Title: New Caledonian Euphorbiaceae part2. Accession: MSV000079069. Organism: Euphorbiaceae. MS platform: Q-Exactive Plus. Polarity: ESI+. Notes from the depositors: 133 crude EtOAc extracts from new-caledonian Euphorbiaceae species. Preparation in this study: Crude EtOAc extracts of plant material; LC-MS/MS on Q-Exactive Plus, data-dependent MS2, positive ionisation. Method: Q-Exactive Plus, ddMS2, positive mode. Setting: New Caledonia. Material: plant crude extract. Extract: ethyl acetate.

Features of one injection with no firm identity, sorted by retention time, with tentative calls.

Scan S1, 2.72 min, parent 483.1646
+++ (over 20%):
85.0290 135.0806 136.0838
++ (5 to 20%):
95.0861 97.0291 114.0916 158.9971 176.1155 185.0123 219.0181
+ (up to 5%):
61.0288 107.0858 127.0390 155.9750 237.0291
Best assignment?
Fragments with one fitting formula: 135.0806 C9H11O+, 114.0916 C6H12NO+, 97.0291 C5H5O2+, 95.0861 C7H11+, 85.0290 C4H5O2+. No confident formula. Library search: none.

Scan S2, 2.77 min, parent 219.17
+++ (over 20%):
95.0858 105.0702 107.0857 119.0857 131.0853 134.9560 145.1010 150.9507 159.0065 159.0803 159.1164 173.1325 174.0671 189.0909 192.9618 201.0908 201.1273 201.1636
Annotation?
No confident formula. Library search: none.

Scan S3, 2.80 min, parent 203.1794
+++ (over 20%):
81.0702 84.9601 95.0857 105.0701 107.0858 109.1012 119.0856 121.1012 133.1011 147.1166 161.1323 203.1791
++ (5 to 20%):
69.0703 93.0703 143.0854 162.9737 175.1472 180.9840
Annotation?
Fragments with one fitting formula: 119.0856 C9H11+, 109.1012 C8H13+, 107.0858 C8H11+, 105.0701 C8H9+, 95.0857 C7H11+, 93.0703 C7H9+, 81.0702 C6H9+, 69.0703 C5H9+. No confident formula. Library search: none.

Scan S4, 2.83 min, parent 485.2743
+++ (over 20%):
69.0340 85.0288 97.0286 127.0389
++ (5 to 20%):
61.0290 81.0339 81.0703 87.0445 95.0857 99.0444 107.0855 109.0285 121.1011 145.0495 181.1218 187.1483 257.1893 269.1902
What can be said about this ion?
Fragments with one fitting formula: 127.0389 C6H7O3+, 109.0285 C6H5O2+, 107.0855 C8H11+, 99.0444 C5H7O2+, 97.0286 C5H5O2+, 95.0857 C7H11+, 87.0445 C4H7O2+, 85.0288 C4H5O2+, 81.0703 C6H9+, 81.0339 C5H5O+, 69.0340 C4H5O+, 61.0290 C2H5O2+. No confident formula. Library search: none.

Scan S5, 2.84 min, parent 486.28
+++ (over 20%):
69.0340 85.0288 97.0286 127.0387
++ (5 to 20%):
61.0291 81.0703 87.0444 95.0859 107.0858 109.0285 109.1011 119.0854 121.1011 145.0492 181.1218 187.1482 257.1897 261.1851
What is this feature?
Fragments with one fitting formula: 119.0854 C9H11+, 109.1011 C8H13+, 109.0285 C6H5O2+, 107.0858 C8H11+, 97.0286 C5H5O2+, 95.0859 C7H11+, 87.0444 C4H7O2+, 85.0288 C4H5O2+, 81.0703 C6H9+, 69.0340 C4H5O+, 61.0291 C2H5O2+. No confident formula. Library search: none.

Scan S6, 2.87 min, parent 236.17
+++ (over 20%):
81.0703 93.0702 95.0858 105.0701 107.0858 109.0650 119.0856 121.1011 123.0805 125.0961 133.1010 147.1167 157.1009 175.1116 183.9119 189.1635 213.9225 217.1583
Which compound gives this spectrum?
No confident formula. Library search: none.

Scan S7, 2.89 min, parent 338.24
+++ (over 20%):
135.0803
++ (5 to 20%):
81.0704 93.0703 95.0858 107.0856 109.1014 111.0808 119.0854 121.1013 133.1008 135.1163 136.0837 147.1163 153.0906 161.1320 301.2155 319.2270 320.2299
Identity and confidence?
Ion formula probably C20H33O4+. What was isolated is the M+1 isotope of that ion. (p = 0.82)

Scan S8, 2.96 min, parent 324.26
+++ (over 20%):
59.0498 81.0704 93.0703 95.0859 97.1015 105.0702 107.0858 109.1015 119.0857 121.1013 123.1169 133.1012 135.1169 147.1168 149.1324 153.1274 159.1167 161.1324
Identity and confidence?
Fragments with one fitting formula: 119.0857 C9H11+, 109.1015 C8H13+, 107.0858 C8H11+, 105.0702 C8H9+, 97.1015 C7H13+, 95.0859 C7H11+, 93.0703 C7H9+, 81.0704 C6H9+, 59.0498 C3H7O+. No confident formula. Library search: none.

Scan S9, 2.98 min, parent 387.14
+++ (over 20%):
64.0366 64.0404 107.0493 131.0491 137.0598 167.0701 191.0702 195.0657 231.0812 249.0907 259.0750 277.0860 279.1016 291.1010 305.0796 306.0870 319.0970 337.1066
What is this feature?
Fragments with one fitting formula: 107.0493 C7H7O+. No confident formula. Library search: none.

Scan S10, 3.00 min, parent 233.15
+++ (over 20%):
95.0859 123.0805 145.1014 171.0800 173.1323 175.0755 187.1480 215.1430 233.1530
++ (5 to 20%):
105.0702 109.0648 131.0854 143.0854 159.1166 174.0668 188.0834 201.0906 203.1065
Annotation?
Fragments with one fitting formula: 123.0805 C8H11O+, 109.0648 C7H9O+, 95.0859 C7H11+. No confident formula. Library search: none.

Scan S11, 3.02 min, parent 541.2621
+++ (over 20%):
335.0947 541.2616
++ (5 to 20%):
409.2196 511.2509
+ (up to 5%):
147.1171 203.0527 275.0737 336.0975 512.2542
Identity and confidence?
No confident formula. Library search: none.

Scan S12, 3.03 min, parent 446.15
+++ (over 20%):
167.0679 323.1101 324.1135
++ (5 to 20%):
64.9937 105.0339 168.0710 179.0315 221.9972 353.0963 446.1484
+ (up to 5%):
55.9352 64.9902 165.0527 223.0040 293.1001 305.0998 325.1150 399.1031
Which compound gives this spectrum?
C21H26NaO9+; most likely C21H26O9 as [M+Na]+. No structure assigned. What was isolated is the M+1 isotope of that ion. (p = 0.89)

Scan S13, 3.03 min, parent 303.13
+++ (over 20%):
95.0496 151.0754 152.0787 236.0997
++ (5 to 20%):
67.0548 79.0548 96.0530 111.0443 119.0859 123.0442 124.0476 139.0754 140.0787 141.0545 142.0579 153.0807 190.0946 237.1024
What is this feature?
Fragments with one fitting formula: 141.0545 C7H9O3+, 123.0442 C7H7O2+, 119.0859 C9H11+, 111.0443 C6H7O2+, 95.0496 C6H7O+, 79.0548 C6H7+, 67.0548 C5H7+. No confident formula. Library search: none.

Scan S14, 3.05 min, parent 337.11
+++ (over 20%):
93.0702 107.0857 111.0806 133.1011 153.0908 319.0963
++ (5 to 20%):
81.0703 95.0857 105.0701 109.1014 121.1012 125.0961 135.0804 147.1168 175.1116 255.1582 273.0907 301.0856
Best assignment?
Fragments with one fitting formula: 135.0804 C9H11O+, 125.0961 C8H13O+, 111.0806 C7H11O+, 109.1014 C8H13+, 107.0857 C8H11+, 105.0701 C8H9+, 95.0857 C7H11+, 93.0702 C7H9+, 81.0703 C6H9+. No confident formula. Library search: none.

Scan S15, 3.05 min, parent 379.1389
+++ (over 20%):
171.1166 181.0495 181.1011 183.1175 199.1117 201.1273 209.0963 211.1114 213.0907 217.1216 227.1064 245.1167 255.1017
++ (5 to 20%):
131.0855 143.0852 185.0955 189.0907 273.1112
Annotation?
Fragments with one fitting formula: 171.1166 C13H15+, 143.0852 C11H11+, 131.0855 C10H11+. No confident formula. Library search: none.

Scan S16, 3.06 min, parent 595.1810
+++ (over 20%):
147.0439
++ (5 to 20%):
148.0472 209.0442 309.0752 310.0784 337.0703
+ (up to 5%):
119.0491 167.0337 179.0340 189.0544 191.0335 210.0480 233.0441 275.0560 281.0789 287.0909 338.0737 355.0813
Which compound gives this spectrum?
No confident formula. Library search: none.

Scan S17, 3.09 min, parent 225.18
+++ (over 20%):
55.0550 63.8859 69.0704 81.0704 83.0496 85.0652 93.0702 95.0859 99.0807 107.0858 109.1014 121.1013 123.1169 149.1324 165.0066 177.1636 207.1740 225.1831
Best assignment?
No confident formula. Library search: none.

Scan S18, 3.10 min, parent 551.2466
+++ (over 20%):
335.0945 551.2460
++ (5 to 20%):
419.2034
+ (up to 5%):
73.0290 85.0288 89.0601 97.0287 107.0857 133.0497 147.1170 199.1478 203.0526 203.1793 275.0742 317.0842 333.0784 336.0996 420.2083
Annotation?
No confident formula. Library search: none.

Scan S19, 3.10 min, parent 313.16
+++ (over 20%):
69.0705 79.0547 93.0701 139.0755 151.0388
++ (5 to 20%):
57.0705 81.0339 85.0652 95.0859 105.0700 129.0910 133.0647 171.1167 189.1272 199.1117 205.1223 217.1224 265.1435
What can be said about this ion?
Fragments with one fitting formula: 171.1167 C13H15+, 129.0910 C7H13O2+, 105.0700 C8H9+, 95.0859 C7H11+, 93.0701 C7H9+, 85.0652 C5H9O+, 81.0339 C5H5O+, 79.0547 C6H7+, 69.0705 C5H9+, 57.0705 C4H9+. No confident formula. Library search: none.

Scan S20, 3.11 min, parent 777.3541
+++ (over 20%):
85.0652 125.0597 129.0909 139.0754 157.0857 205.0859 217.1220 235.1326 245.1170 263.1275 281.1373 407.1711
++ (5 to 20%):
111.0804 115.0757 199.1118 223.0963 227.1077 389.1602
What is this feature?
Fragments with one fitting formula: 129.0909 C7H13O2+, 125.0597 C7H9O2+, 115.0757 C6H11O2+, 111.0804 C7H11O+, 85.0652 C5H9O+. No confident formula. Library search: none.

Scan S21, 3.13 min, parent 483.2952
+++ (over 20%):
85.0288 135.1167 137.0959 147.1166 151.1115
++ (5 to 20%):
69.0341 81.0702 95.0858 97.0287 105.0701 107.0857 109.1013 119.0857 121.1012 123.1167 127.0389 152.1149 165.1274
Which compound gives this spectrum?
Fragments with one fitting formula: 165.1274 C11H17O+, 127.0389 C6H7O3+, 119.0857 C9H11+, 109.1013 C8H13+, 107.0857 C8H11+, 105.0701 C8H9+, 97.0287 C5H5O2+, 95.0858 C7H11+, 85.0288 C4H5O2+, 81.0702 C6H9+, 69.0341 C4H5O+. No confident formula. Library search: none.

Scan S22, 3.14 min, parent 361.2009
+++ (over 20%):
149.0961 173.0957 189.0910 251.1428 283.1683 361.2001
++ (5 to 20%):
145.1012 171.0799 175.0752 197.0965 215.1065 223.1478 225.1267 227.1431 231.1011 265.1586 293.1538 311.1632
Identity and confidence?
Fragments with one fitting formula: 149.0961 C10H13O+. No confident formula. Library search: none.

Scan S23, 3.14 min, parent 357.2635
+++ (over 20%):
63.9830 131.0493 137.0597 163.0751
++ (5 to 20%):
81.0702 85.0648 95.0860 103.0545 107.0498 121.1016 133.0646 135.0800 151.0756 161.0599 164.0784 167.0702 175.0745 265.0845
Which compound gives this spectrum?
Fragments with one fitting formula: 107.0498 C7H7O+, 103.0545 C8H7+, 95.0860 C7H11+, 85.0648 C5H9O+, 81.0702 C6H9+. No confident formula. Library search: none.

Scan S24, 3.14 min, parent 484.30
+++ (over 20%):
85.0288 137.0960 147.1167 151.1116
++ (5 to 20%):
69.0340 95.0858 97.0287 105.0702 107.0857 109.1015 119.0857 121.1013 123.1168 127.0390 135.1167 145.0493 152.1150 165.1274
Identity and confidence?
Ion formula probably C26H43O8+. What was isolated is the M+1 isotope of that ion. (p = 0.67)

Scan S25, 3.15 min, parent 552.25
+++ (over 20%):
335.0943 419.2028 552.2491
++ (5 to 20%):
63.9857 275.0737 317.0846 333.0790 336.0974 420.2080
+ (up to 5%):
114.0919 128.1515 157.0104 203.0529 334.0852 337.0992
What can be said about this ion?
C26H40NaO11+; most likely C26H40O11 as [M+Na]+. No structure assigned. Class: Prenol lipids. What was isolated is the M+1 isotope of that ion. (p = 0.86)
